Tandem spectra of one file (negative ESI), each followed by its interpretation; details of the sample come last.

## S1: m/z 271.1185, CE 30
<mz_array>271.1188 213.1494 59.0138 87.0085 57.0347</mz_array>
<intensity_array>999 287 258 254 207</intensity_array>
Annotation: Ion formula probably C13H19O6-. Estimated probability 0.52. Elutes at 5.1 min.
Peaks: m/z 57.0347 C3H5O- | m/z 59.0138 C2H3O2- | m/z 87.0085 C3H3O3- loss of C10H16O3 | m/z 271.1188 C13H19O6- (precursor)

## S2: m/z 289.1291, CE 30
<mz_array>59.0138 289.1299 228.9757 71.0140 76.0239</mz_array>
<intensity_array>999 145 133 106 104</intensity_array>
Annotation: C13H21O7-; most likely C13H22O7 as [M-H]-. No structure assigned. Estimated probability 0.75. The spectrum may be mixed. Elutes at 5.1 min.
Peaks: m/z 59.0138 C2H3O2- | m/z 71.0140 C3H3O2- | m/z 289.1299 C13H21O7- (precursor)

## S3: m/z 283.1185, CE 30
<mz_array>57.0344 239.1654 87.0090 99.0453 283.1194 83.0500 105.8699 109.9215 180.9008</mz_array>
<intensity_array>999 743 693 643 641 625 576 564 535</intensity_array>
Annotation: Ion formula C14H19O6-; adduct and structure open. A better scan would help confirm this. Estimated probability 0.94. The spectrum may be mixed. Elutes at 5.1 min.
Peaks: m/z 57.0344 C3H5O- | m/z 83.0500 C5H7O- | m/z 87.0090 C3H3O3- loss of C11H16O3 | m/z 99.0453 C5H7O2- loss of C9H12O4 | m/z 283.1194 C14H19O6- (precursor)

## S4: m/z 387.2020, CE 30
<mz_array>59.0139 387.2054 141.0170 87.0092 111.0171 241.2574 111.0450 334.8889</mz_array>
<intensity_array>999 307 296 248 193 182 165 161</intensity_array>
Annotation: Ion formula probably C19H31O8-. Estimated probability 0.57. The spectrum may be mixed. Elutes at 5.1 min.
Peaks: m/z 59.0139 C2H3O2- | m/z 87.0092 C3H3O3- | m/z 111.0450 C6H7O2- | m/z 387.2054 C19H31O8- (precursor)

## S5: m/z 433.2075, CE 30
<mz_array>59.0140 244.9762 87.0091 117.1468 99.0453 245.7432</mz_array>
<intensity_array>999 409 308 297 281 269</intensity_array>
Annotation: Ion formula probably C20H33O10-. A better scan would help confirm this. Estimated probability 0.88. Elutes at 5.1 min.
Peaks: m/z 59.0140 C2H3O2- | m/z 87.0091 C3H3O3- | m/z 99.0453 C5H7O2-

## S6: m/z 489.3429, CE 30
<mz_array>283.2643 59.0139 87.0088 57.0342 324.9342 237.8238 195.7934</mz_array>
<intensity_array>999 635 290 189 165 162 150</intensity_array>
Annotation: Ion formula probably C26H49O8-. This ion alone may not settle the call. Estimated probability 0.66. The spectrum may be mixed. Elutes at 5.1 min.
Peaks: m/z 57.0342 C3H5O- | m/z 59.0139 C2H3O2- | m/z 87.0088 C3H3O3- | m/z 283.2643 C18H35O2-

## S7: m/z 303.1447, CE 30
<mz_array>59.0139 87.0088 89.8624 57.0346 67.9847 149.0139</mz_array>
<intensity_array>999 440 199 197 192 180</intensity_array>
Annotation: Ion formula probably C14H23O7-. Estimated probability 0.87. The spectrum may be mixed. Elutes at 5.1 min.
Peaks: m/z 57.0346 C3H5O- | m/z 59.0139 C2H3O2- | m/z 87.0088 C3H3O3-

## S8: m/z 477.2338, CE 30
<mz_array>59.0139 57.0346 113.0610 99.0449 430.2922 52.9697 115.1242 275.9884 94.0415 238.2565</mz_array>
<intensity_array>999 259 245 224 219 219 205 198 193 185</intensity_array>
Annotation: Ion formula probably C22H37O11-. A better scan would help confirm this. Estimated probability 0.83. The spectrum may be mixed. Elutes at 5.1 min.
Peaks: m/z 57.0346 C3H5O- | m/z 59.0139 C2H3O2- | m/z 94.0415 C6H6O-• | m/z 99.0449 C5H7O2- | m/z 113.0610 C6H9O2-

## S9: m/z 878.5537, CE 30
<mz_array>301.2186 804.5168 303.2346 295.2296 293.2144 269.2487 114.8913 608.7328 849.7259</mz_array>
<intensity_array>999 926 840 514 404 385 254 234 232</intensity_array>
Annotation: Ion formula C48H81NO11P-; adduct and structure open. Elutes at 5.1 min.

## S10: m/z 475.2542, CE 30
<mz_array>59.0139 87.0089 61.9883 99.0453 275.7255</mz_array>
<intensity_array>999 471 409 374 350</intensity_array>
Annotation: Ion formula probably C23H39O10-. Estimated probability 0.85. The spectrum may be mixed. Elutes at 5.1 min.
Peaks: m/z 59.0139 C2H3O2- | m/z 87.0089 C3H3O3- | m/z 99.0453 C5H7O2-

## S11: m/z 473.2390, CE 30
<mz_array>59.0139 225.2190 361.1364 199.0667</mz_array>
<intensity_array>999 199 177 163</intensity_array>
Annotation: Ion formula probably C23H37O10-. A better scan would help confirm this. Estimated probability 0.84. The spectrum may be mixed. Elutes at 5.1 min.
Peaks: m/z 59.0139 C2H3O2-

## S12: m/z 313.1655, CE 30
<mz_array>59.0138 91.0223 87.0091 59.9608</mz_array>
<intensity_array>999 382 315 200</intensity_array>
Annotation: Ion formula probably C16H25O6-. Estimated probability 0.85. The spectrum may be mixed. Elutes at 5.1 min.
Peaks: m/z 59.0138 C2H3O2- | m/z 87.0091 C3H3O3-

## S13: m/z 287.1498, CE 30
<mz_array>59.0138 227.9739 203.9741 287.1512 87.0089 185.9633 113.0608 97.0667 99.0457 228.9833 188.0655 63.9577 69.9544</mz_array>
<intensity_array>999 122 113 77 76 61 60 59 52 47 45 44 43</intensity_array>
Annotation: Ion formula probably C14H23O6-. Estimated probability 0.57. The spectrum may be mixed. Elutes at 5.1 min.
Peaks: m/z 59.0138 C2H3O2- | m/z 87.0089 C3H3O3- | m/z 97.0667 C6H9O- loss of C8H14O5 | m/z 99.0457 C5H7O2- loss of C9H16O4 | m/z 113.0608 C6H9O2- loss of C8H14O4 | m/z 287.1512 C14H23O6- (precursor)

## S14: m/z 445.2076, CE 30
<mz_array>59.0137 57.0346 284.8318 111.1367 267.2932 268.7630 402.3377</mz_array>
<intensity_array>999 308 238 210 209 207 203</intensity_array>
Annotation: Ion formula probably C21H33O10-. This ion alone may not settle the call. Estimated probability 0.85. The spectrum may be mixed. Elutes at 5.1 min.
Peaks: m/z 57.0346 C3H5O- | m/z 59.0137 C2H3O2-

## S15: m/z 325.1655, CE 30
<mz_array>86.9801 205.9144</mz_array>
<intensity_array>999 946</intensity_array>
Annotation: Ion formula probably C17H25O6-. This ion alone may not settle the call. The spectrum may be mixed. Elutes at 5.1 min.

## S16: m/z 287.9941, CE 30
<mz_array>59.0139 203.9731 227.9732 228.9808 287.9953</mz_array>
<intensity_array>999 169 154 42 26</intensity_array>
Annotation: Ranked ion formulas (unconfirmed): C8H8N3O5P2-, score 0.68; C6H11NO8PS-, score 0.29. Top candidate: [M-H]- of C8H9N3O5P2. Assuming C8H8N3O5P2-: fragments: 227.9732 C6H4N3O3P2-, 203.9731 C4H4N3O3P2-, 59.0139 C2H3O2-. Mass differences fit C2H4O2 to 227.9732. Elutes at 5.1 min.

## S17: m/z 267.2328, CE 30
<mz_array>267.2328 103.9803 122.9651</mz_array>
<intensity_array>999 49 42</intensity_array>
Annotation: Ion formula C17H31O2-; adduct and structure open. A better scan would help confirm this. Elutes at 5.1 min.

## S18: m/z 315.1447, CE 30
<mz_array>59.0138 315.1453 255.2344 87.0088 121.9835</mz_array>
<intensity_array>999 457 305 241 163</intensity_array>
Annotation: Ion formula probably C15H23O7-. A better scan would help confirm this. Estimated probability 0.84. Elutes at 5.1 min.
Peaks: m/z 59.0138 C2H3O2- | m/z 87.0088 C3H3O3- | m/z 315.1453 C15H23O7- (precursor)

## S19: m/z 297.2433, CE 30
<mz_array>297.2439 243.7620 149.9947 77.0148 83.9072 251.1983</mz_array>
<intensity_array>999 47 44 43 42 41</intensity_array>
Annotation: Ion formula probably C18H33O3-. The spectrum may be mixed. Elutes at 5.1 min.

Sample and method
Sample origin: Caenorhabditis elegans
MS platform: Thermo Orbitrap ID-X Tribrid
Study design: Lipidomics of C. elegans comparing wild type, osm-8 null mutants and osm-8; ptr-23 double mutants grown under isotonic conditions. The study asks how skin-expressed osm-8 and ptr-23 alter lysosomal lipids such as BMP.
Sample metadata: medium: NGM plates with OP50, 51 mM NaCl; time: day 1 adult; method: negative mode lipidomics, C18; material: whole worms (day 1 adults); genotype: osm-8(dr170) ptr-23(dr180) double mutant
Title: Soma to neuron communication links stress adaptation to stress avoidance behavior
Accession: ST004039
